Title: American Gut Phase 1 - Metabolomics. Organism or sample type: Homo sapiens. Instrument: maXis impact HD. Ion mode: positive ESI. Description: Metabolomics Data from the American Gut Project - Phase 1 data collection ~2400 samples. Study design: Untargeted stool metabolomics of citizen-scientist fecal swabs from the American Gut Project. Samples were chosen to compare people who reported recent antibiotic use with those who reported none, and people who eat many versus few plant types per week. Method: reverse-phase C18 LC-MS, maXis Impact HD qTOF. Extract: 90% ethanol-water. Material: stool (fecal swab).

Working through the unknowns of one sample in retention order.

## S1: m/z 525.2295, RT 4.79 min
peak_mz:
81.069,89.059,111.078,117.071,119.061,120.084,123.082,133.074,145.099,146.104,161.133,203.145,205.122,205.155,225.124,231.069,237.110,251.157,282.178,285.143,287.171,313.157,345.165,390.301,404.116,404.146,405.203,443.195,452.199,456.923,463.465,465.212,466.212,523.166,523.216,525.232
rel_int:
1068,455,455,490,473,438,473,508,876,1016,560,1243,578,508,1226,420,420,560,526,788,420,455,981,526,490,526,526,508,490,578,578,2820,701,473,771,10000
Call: Ion formula probably C24H38NaO11+.

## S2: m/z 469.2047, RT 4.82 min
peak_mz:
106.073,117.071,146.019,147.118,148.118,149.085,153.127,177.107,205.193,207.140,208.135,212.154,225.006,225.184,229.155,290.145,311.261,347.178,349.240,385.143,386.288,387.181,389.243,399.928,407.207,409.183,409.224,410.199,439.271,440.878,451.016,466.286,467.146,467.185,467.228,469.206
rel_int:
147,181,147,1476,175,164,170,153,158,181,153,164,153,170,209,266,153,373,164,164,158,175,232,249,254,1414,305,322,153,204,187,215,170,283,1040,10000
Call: Ion formula C21H34NaO10+; adduct and structure open. This scan alone may not settle the call.

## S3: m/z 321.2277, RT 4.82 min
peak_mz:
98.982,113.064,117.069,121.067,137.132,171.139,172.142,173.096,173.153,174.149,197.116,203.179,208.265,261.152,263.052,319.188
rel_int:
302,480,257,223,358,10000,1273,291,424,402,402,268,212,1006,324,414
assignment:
-,-,-,-,-,C10H19O2+,-,-,C10H21O2+,-,-,-,-,-,-,-
Call: Likely 2-[2-[2-(2-hydroxyethoxy)ethoxy]ethoxy]ethyl octanoate, CCCCCCCC(=O)OCCOCCOCCOCCO (C16H32O6, [M+H]+). (p = 0.78).
Structure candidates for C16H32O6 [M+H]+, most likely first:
  2-[2-[2-(2-hydroxyethoxy)ethoxy]ethoxy]ethyl octanoate, CCCCCCCC(=O)OCCOCCOCCOCCO: 78%
  other: 22%

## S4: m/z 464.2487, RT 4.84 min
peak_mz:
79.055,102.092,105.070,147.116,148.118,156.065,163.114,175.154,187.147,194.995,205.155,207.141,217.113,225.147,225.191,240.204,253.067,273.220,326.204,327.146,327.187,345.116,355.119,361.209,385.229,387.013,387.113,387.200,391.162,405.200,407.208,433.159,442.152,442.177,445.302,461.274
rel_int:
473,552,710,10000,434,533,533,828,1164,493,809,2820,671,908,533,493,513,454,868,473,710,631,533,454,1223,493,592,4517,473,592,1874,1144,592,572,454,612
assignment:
C6H7+,-,C8H9+,C11H15+,-,C7H10NO3+,-,-,C14H19+,-,-,-,-,C13H21O3+,-,-,-,C19H29O+,-,-,-,-,-,-,-,-,-,C19H31O8+ (loss of C2H7NO2),-,-,-,-,-,-,-,-
Call: Ion formula probably C21H38NO10+. (p = 0.59).
Structure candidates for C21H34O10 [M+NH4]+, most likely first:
  CC(CO)C1C2=C3CCC(COC4OC(CO)C(O)C(O)C4O)C3(C)C(O)C1OC2O: 12%
  other: 88%

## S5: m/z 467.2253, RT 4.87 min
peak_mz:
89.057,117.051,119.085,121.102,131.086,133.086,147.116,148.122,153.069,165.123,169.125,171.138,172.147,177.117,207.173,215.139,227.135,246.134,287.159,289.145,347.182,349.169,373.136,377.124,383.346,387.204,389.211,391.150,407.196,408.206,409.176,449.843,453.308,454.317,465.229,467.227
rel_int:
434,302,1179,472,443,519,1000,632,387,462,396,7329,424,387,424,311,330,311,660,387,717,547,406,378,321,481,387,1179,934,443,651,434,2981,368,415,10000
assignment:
-,-,C9H11+,-,-,-,C11H15+,-,C12H9+,-,-,C10H19O2+,-,-,C12H24NaO+,C13H20NaO+,-,-,-,-,C18H28NaO5+,-,-,-,-,-,-,-,-,-,-,-,-,-,-,C22H36NaO9+ precursor
Call: Ion formula probably C22H36NaO9+. This scan alone may not settle the call. (p = 0.77)

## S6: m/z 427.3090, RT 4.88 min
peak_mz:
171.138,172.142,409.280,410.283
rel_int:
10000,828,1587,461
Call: By mass alone: 171.138 C10H19O2+. Formula candidates: C22H43N4O2S+ 0.26. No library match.

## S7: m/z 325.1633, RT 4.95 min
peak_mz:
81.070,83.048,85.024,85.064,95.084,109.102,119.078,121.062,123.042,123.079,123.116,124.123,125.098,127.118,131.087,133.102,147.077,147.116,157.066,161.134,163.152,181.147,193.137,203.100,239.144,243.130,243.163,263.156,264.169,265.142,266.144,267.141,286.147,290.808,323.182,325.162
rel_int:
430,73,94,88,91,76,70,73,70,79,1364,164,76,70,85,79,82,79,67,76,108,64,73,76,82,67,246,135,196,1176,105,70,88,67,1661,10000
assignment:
C6H9+,-,-,C5H9O+,-,C8H13+,-,C6H10NaO+,C5H8NaO2+,C6H12NaO+,C9H15+,-,-,-,-,-,C8H12NaO+,C11H15+,-,-,-,-,-,-,-,-,-,-,-,-,-,-,-,-,-,C15H26NaO6+ precursor
Call: Likely formula C15H26O6 ([M+Na]+, ion C15H26NaO6+). (p = 0.95).
Structure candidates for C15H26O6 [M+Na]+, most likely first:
  2,2-bis(acetyloxymethyl)heptyl acetate, CCCCCC(COC(C)=O)(COC(C)=O)COC(C)=O: 8%
  (3,6-diacetyloxy-2,4-dimethylheptyl) acetate, CC(=O)OCC(C)C(OC(C)=O)C(C)CC(C)OC(C)=O: 8%
  other: 84%

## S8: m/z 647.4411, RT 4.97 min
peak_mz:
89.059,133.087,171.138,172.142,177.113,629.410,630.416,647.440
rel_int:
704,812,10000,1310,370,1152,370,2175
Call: By mass alone: 171.138 C10H19O2+, 89.059 C4H9O2+. No formula scored well. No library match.

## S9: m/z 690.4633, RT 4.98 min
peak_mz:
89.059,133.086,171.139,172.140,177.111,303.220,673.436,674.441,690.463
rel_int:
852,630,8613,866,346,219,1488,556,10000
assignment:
C4H9O2+,-,C10H19O2+,-,C8H17O4+,-,C32H65O14+ (loss of NH3),-,C32H68NO14+ precursor
Call: Likely CCCCCCCC(=O)OCCOCCOCCOCCOCCOCCOCCOCCOCCOCCOCCOCCO (C32H64O14, [M+NH4]+). (p = 0.78).
Structure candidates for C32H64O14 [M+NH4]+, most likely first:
  CCCCCCCC(=O)OCCOCCOCCOCCOCCOCCOCCOCCOCCOCCOCCOCCO: 78%
  other: 22%

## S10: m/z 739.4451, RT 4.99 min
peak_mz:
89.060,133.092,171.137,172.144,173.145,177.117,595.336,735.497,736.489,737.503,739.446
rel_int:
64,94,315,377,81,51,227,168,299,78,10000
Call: Ion formula probably C34H68NaO15+.

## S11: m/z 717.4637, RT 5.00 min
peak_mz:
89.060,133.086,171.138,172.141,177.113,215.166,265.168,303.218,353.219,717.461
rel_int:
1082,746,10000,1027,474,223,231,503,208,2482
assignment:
C4H9O2+,-,C10H19O2+,-,-,-,-,C16H31O5+,-,C34H69O15+ precursor
Call: Likely CCCCCCCC(=O)OCCOCCOCCOCCOCCOCCOCCOCCOCCOCCOCCOCCOCCO (C34H68O15, [M+H]+). Class: Fatty Acyls. (p = 0.74).
Structure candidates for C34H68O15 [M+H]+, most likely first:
  CCCCCCCC(=O)OCCOCCOCCOCCOCCOCCOCCOCCOCCOCCOCCOCCOCCO: 74%
  other: 26%

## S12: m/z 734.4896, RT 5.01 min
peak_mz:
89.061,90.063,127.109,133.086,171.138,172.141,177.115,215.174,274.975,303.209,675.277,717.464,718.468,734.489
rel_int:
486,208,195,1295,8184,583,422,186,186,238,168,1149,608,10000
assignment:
-,-,-,-,C10H19O2+,-,-,-,-,-,-,C34H69O15+ (loss of NH3),-,C34H72NO15+ precursor
Call: Likely CCCCCCCC(=O)OCCOCCOCCOCCOCCOCCOCCOCCOCCOCCOCCOCCOCCO (C34H68O15, [M+NH4]+). Class: Fatty Acyls. (p = 0.72).
Structure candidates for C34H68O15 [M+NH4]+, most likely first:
  CCCCCCCC(=O)OCCOCCOCCOCCOCCOCCOCCOCCOCCOCCOCCOCCOCCO: 72%
  CCCCC(CC)C(=O)OCCOCCOCCOCCOCCOCCOCCOCCOCCOCCOCCOCCOCCO: 4%
  other: 24%

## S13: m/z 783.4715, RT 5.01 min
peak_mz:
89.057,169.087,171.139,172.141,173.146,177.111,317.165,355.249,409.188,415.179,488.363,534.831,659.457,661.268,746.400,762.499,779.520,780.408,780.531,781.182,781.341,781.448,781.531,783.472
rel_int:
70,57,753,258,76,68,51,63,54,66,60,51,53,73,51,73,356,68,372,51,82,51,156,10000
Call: Likely formula C36H72O16 ([M+Na]+, ion C36H72NaO16+).

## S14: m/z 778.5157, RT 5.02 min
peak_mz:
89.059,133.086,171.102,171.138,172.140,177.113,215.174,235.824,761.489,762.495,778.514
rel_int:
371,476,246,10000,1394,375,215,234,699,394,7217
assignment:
-,-,-,C10H19O2+,-,-,-,-,C36H73O16+ (loss of NH3),-,C36H76NO16+ precursor
Call: Likely CCCCCCCC(=O)OCCOCCOCCOCCOCCOCCOCCOCCOCCOCCOCCOCCOCCOCCO (C36H72O16, [M+NH4]+). Class: Fatty Acyls. (p = 0.71).
Structure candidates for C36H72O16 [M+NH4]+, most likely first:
  CCCCCCCC(=O)OCCOCCOCCOCCOCCOCCOCCOCCOCCOCCOCCOCCOCCOCCO: 71%
  CCCCC(CC)C(=O)OCCOCCOCCOCCOCCOCCOCCOCCOCCOCCOCCOCCOCCOCCO: 4%
  other: 25%

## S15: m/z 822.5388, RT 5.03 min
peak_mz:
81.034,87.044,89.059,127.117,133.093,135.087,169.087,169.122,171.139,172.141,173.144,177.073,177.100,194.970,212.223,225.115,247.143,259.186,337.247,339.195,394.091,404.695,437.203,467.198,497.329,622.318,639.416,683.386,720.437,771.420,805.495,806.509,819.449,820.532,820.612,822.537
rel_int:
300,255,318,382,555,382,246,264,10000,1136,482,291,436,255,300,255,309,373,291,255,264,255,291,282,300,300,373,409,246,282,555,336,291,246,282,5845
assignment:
-,-,-,-,-,-,-,-,C10H19O2+,-,-,-,-,-,-,-,-,-,-,-,-,-,-,-,-,-,-,-,-,-,-,-,-,-,-,-
Call: Tentatively CCCCCCCC(=O)OCCOCCOCCOCCOCCOCCOCCOCCOCCOCCOCCOCCOCCOCCOCCO (C38H76O17, [M+NH4]+). Class: Fatty Acyls. This scan alone may not settle the call. (p = 0.65).
Structure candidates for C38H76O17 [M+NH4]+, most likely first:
  CCCCCCCC(=O)OCCOCCOCCOCCOCCOCCOCCOCCOCCOCCOCCOCCOCCOCCOCCO: 65%
  CCCCC(CC)C(=O)OCCOCCOCCOCCOCCOCCOCCOCCOCCOCCOCCOCCOCCOCCOCCO: 3%
  other: 32%

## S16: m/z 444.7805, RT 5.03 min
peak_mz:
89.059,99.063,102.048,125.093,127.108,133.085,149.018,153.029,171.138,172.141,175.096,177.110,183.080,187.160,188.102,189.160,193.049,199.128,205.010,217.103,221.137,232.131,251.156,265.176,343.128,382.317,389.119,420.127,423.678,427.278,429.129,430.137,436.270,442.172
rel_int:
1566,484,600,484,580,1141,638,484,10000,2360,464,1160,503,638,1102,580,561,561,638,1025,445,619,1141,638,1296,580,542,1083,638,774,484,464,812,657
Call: By mass alone: 171.138 C10H19O2+, 89.059 C4H9O2+. No formula scored well. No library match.
